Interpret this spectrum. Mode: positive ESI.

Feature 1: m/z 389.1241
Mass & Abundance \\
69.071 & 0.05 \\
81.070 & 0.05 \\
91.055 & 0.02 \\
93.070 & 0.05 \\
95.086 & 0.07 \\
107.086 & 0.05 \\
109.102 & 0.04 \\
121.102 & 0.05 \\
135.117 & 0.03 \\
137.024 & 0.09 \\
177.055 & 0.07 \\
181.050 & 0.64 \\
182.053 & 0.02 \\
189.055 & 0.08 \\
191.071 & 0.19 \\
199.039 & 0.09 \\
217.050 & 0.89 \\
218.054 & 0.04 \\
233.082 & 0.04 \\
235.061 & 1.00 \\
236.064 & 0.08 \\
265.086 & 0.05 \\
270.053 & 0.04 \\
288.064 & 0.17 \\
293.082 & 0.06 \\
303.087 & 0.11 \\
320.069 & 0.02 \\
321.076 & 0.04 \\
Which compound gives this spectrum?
Small ions: 107.086 C8H11+, 95.086 C7H11+. It comes off at 7.7 min.

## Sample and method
Organism: Euphorbiaceae
Acquired on: Q-Exactive Plus
Preparation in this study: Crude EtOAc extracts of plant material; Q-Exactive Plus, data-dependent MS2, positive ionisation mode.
Material: plant crude extract
Setting: New Caledonia
Method: Q-Exactive Plus, ddMS2, positive mode
Extract: ethyl acetate
Title: New Caledonian Euphorbiaceae part1
Accession: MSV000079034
